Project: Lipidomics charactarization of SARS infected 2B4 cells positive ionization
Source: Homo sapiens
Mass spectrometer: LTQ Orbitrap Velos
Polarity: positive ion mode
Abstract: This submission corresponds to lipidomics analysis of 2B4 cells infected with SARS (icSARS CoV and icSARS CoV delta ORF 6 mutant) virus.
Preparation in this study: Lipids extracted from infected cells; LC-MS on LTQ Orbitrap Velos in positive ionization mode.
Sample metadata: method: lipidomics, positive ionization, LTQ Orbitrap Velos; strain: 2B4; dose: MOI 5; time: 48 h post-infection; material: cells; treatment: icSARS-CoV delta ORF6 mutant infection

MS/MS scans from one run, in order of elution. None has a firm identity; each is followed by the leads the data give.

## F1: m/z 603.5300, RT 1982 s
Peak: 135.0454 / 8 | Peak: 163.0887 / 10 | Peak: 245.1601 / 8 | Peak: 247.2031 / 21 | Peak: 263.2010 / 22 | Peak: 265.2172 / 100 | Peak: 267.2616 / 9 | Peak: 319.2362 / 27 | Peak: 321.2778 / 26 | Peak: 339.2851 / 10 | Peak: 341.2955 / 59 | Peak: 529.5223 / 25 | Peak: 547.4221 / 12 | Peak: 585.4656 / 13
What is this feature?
Composition C39H71O4+; not identified further. A better scan would help confirm this.

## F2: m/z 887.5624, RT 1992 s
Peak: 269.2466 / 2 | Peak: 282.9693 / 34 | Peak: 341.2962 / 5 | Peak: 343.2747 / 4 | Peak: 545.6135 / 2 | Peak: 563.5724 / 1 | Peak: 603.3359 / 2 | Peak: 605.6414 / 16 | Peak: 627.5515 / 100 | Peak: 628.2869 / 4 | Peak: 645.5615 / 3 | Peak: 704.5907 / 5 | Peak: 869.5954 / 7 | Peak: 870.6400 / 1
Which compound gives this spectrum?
Composition C45H85NaO13P+; not identified further. A better scan would help confirm this.

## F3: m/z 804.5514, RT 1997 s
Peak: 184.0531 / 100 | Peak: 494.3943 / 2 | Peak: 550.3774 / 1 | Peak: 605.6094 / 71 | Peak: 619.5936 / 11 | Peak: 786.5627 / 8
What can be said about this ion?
Best ion formula, uncertain: C46H79NO8P+.

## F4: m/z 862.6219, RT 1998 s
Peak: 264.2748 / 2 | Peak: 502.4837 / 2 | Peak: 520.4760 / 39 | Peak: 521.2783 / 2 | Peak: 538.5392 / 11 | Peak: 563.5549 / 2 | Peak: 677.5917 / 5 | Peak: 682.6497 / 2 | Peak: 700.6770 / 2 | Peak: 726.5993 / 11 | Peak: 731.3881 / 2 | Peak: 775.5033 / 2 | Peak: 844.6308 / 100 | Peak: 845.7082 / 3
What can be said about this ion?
Best ion formula, uncertain: C46H88NO13+. A better scan would help confirm this. Much of the strong signal is not assigned to this ion.

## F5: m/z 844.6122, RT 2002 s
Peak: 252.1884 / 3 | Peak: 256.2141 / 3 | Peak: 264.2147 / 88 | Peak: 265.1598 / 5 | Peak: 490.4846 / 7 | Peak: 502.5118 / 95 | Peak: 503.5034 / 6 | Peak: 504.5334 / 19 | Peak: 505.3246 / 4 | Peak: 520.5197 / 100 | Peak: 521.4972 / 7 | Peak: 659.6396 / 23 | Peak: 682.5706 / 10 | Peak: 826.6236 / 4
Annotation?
Likely the lipid Hex2Cer 34:1;O2 (C46H87NO13, [M+H-H2O]+). A better scan would help confirm this. (p = 0.72)

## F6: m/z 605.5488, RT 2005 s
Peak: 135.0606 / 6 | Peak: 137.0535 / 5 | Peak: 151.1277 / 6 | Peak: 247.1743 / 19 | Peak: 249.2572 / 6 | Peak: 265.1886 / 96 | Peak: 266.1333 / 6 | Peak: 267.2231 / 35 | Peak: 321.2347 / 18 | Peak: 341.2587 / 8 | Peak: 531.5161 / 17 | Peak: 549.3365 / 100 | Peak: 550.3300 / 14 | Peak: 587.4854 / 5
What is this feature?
Composition C39H73O4+; not identified further. A better scan would help confirm this. Much of the strong signal is not assigned to this ion.

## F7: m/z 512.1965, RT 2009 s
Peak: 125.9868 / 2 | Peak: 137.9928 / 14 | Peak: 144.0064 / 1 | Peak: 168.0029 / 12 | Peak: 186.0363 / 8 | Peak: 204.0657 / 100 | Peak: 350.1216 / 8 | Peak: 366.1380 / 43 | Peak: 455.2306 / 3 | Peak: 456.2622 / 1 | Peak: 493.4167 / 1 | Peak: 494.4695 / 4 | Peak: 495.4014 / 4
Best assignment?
[M+H-H2O]+ of C20H35NO15; a weak lead is globo-H, CC(=O)NC1C(O)OC(CO)C(O)C1OC1OC(CO)C(O)C(O)C1OC1OC(C)C(O)C(O)C1O or something close to it. Class: Organooxygen compounds. A better scan would help confirm this. (p = 0.52).
Possible structures for C20H35NO15 [M+H-H2O]+ (probability): globo-H, CC(=O)NC1C(O)OC(CO)C(O)C1OC1OC(CO)C(O)C(O)C1OC1OC(C)C(O)C(O)C1O (28%); Glycan Le-X Trisaccharide, CC(=O)NC1C(O)OC(CO)C(OC2OC(CO)C(O)C(O)C2O)C1OC1OC(C)C(O)C(O)C1O (7%); Glycan Le-A Trisaccharide, CC(=O)NC1C(O)OC(CO)C(OC2OC(C)C(O)C(O)C2O)C1OC1OC(CO)C(O)C(O)C1O (5%); none of these (60%)
Peak assignments: 366.1380: C14H24NO10+; 350.1216: C17H20NO7+; 204.0657: C11H10NO3+

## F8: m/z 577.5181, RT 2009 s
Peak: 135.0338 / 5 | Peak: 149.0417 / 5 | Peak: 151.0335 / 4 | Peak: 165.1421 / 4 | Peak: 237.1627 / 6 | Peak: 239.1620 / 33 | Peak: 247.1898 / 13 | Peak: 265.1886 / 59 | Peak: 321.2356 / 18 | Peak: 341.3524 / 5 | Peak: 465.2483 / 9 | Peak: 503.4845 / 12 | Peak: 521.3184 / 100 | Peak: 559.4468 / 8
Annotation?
Composition C37H69O4+; not identified further. A better scan would help confirm this. Much of the strong signal is not assigned to this ion.

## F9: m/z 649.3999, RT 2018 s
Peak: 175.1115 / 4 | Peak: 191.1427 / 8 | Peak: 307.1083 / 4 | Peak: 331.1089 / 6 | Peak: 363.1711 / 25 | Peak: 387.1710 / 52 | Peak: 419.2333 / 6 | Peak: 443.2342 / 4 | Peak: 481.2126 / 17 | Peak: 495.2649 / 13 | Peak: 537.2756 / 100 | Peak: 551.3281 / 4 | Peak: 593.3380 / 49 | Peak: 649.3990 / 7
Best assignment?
Neutral losses: C4H8 to 593.3380. Tentative formulas, best first: C40H58O5P+ 0.47.

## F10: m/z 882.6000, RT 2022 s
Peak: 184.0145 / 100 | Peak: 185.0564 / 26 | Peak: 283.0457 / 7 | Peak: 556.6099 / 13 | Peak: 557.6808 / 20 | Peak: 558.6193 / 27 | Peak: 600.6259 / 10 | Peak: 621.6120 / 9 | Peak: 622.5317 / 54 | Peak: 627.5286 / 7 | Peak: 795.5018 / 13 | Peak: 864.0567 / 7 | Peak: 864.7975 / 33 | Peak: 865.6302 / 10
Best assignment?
C52H85NO8P+; most likely C52H84NO8P as [M+H]+. No structure assigned. Class: Glycerophospholipids. (p = 0.74).
Peak assignments: 185.0564: C5H14O5P+

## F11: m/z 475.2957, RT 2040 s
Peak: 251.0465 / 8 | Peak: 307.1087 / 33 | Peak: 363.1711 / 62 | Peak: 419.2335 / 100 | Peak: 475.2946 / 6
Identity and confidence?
C28H44O4P+; most likely C28H43O4P as [M+H]+. No structure assigned. (p = 0.89).
Possible structures for C28H43O4P [M+H]+ (probability): bis(2,4-ditert-butylphenyl) hydrogen phosphate, CC(C)(C)c1ccc(OP(=O)(O)Oc2ccc(C(C)(C)C)cc2C(C)(C)C)c(C(C)(C)C)c1 (25%); bis(3,5-ditert-butyl-4-hydroxyphenyl)phosphinic acid, CC(C)(C)c1cc(P(=O)(O)c2cc(C(C)(C)C)c(O)c(C(C)(C)C)c2)cc(C(C)(C)C)c1O (5%); CC(C)(C)c1cc(-c2cc(C(C)(C)C)cc(C(C)(C)C)c2OP(O)O)c(O)c(C(C)(C)C)c1 (4%); bis(3,5-ditert-butylphenyl) hydrogen phosphate, CC(C)(C)c1cc(OP(=O)(O)Oc2cc(C(C)(C)C)cc(C(C)(C)C)c2)cc(C(C)(C)C)c1 (3%); CC(C)(C)c1cc(OPOc2cc(C(C)(C)C)c(O)c(C(C)(C)C)c2)cc(C(C)(C)C)c1O (in silico) (3%); none of these (60%)
Peak assignments: 475.2946: C28H44O4P+ (precursor); 419.2335: C24H36O4P+ loss of C4H8; 363.1711: C20H28O4P+; 307.1087: C16H20O4P+; 251.0465: C12H12O4P+

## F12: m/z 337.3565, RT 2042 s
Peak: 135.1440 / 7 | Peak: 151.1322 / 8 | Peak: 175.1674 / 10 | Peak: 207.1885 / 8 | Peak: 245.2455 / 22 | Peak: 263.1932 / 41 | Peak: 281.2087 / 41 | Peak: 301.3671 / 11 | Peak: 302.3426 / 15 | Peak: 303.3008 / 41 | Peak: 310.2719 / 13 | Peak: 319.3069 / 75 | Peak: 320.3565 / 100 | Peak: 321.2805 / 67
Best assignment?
Best ion formula, uncertain: C22H45N2+. A better scan would help confirm this. Much of the strong signal is not assigned to this ion.

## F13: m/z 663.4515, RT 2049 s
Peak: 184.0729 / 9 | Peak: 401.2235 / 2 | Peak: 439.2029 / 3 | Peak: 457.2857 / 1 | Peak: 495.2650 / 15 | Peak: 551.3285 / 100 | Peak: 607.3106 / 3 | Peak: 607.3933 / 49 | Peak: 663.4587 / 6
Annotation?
Likely Tris(2,4-di-tert-butylphenyl)phosphate, CC(C)(C)c1ccc(OP(=O)(Oc2ccc(C(C)(C)C)cc2C(C)(C)C)Oc2ccc(C(C)(C)C)cc2C(C)(C)C)c(C(C)(C)C)c1 or a close isomer (C42H63O4P, [M+H]+). Class: Organic phosphoric acids and derivatives. (p = 0.76).
Possible structures for C42H63O4P [M+H]+ (probability): Tris(2,4-di-tert-butylphenyl)phosphate, CC(C)(C)c1ccc(OP(=O)(Oc2ccc(C(C)(C)C)cc2C(C)(C)C)Oc2ccc(C(C)(C)C)cc2C(C)(C)C)c(C(C)(C)C)c1 (38%); none of these (62%)
Peak assignments: 663.4587: C42H64O4P+ (precursor); 607.3933: C38H56O4P+ loss of C4H8; 551.3285: C34H48O4P+; 495.2650: C30H40O4P+

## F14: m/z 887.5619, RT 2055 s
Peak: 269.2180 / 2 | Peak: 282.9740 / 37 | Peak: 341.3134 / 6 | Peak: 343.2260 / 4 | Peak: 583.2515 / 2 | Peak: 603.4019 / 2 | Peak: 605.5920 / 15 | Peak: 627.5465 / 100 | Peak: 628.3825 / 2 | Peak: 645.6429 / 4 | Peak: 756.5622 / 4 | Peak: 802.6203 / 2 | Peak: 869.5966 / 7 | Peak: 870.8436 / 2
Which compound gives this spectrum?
Likely the lipid PI 38:4 (C47H83O13P, [M+H]+). A better scan would help confirm this. (p = 0.74)

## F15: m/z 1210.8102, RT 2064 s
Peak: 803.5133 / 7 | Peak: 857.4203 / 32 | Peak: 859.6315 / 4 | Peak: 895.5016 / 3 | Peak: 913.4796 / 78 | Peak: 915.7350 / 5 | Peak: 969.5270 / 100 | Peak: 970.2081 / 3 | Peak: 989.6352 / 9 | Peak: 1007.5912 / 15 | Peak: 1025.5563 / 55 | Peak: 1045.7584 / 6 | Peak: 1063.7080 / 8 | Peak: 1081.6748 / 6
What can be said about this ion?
C61H109N11NaO12+; most likely C61H109N11O12 as [M+Na]+. No structure assigned.

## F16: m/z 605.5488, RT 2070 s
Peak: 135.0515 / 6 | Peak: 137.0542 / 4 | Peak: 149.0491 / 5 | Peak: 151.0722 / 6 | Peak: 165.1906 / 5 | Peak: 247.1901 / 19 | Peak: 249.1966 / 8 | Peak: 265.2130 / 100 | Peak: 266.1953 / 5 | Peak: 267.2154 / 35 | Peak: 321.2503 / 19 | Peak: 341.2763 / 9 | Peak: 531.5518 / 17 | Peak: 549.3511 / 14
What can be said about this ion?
Composition C39H73O4+; not identified further. A better scan would help confirm this.

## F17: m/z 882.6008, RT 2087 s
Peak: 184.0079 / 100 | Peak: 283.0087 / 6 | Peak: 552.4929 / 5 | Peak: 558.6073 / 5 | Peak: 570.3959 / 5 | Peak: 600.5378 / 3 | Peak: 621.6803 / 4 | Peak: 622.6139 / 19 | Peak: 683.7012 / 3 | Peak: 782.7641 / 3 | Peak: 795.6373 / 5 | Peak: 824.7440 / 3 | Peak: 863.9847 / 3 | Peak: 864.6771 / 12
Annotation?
Best ion formula, uncertain: C52H85NO8P+. A better scan would help confirm this.

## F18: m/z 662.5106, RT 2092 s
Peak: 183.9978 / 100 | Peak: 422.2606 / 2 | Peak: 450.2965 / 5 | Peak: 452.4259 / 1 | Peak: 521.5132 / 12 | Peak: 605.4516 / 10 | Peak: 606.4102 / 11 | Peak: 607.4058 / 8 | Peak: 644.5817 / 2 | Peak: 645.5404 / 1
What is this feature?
Best ion formula, uncertain: C36H73NO7P+. A better scan would help confirm this. Much of the strong signal is not assigned to this ion.

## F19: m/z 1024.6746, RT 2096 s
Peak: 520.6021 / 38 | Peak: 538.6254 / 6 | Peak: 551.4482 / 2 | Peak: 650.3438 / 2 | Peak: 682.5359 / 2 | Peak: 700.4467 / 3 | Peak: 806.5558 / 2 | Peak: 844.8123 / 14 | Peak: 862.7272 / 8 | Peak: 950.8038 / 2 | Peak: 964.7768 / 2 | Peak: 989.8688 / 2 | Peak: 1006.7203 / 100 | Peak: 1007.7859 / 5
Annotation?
Best ion formula, uncertain: C52H98NO18+. A better scan would help confirm this. Much of the strong signal is not assigned to this ion.

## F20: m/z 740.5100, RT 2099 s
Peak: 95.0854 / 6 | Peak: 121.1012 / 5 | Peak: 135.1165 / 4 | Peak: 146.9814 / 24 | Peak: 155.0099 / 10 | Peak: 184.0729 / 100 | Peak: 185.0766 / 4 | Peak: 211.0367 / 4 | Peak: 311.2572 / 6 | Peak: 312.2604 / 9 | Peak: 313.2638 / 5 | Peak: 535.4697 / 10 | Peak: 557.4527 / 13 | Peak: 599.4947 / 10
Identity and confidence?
Best ion formula, uncertain: C41H73NO8P+. The selected precursor is its M+2 isotope peak. (p = 0.82)

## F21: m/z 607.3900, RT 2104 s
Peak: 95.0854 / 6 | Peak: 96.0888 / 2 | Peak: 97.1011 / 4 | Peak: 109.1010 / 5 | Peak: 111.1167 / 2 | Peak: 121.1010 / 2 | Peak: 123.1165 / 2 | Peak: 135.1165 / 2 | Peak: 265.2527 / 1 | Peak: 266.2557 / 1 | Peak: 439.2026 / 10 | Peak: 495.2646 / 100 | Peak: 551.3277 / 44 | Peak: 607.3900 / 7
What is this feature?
C38H56O4P+; most likely C38H55O4P as [M+H]+. No structure assigned. (p = 0.81).
Possible structures for C38H55O4P [M+H]+ (probability): CC(C)(C)c1ccc(OP(=O)(Oc2ccc(C(C)(C)C)cc2C(C)(C)C)Oc2ccc(C(C)(C)C)cc2C(C)(C)C)cc1 (in silico) (15%); (2-tert-butylphenyl) bis(2,4-ditert-butylphenyl) phosphate, CC(C)(C)c1ccc(OP(=O)(Oc2ccccc2C(C)(C)C)Oc2ccc(C(C)(C)C)cc2C(C)(C)C)c(C(C)(C)C)c1 (6%); none of these (79%)
Peak assignments: 607.3900: C38H56O4P+ (precursor); 551.3277: C34H48O4P+ loss of C4H8; 495.2646: C30H40O4P+; 439.2026: C26H32O4P+; 109.1010: C8H13+; 95.0854: C7H11+

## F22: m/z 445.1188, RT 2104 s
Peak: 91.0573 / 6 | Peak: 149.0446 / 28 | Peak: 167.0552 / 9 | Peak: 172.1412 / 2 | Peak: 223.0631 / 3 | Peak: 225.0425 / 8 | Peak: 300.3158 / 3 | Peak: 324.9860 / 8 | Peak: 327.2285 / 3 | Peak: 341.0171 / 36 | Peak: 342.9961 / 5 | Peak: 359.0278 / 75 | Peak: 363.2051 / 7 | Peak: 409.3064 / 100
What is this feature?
Likely siloxane background ion. (p = 0.95)

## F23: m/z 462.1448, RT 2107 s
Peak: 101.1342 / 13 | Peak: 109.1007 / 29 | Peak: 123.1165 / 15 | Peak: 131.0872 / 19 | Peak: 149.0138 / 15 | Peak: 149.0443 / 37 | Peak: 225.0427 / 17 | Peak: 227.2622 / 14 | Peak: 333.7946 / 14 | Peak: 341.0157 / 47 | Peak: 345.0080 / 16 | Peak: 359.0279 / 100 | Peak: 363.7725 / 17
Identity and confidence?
Fragments with one fitting formula: 123.1165 C9H15+, 109.1007 C8H13+.

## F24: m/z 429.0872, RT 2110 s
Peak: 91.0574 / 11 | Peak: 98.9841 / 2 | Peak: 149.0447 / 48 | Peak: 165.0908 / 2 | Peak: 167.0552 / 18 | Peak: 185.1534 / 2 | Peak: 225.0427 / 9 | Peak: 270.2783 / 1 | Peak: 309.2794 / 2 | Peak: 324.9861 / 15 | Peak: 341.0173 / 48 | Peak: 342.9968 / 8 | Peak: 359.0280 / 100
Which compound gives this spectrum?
Likely siloxane background ion. (p = 0.95)

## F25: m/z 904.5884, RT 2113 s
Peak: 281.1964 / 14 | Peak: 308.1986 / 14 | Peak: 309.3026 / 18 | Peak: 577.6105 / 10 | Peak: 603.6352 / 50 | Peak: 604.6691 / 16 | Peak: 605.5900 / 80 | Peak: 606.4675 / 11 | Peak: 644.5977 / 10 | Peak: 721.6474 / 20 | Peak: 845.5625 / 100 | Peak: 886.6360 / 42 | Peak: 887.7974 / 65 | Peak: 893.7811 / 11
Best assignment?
Best ion formula, uncertain: C47H87NO13P+. A better scan would help confirm this.

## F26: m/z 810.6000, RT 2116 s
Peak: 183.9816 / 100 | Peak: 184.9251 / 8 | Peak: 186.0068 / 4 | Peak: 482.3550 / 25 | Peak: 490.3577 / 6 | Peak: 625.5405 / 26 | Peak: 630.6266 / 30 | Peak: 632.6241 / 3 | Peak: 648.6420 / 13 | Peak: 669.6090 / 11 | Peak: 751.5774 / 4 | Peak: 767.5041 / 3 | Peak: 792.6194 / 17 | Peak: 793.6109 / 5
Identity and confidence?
Best ion formula, uncertain: C46H85NO8P+. A better scan would help confirm this. Much of the strong signal is not assigned to this ion.

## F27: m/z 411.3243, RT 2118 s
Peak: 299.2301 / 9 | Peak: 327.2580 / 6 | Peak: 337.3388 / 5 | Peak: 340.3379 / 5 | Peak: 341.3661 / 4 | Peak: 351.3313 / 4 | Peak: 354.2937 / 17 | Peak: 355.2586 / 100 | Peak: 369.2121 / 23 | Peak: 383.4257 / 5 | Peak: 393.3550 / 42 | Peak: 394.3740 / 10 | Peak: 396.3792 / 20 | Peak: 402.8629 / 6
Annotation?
Best ion formula, uncertain: C28H43O2+. A better scan would help confirm this.

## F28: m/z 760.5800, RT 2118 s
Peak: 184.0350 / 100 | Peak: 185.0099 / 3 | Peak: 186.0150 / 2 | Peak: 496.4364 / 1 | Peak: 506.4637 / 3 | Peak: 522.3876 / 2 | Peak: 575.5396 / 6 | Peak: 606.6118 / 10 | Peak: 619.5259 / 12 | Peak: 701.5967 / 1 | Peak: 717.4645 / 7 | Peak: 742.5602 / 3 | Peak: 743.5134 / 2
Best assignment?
Best ion formula, uncertain: C42H83NO8P+. A better scan would help confirm this.

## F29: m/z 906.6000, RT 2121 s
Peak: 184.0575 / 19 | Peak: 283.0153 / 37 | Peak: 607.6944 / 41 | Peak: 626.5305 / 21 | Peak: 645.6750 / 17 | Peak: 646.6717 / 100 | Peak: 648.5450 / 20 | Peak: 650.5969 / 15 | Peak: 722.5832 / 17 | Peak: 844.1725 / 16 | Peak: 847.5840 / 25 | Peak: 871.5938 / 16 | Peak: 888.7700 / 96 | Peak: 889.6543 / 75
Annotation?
Best ion formula, uncertain: C47H87NO13P+. The selected precursor is its M+2 isotope peak.
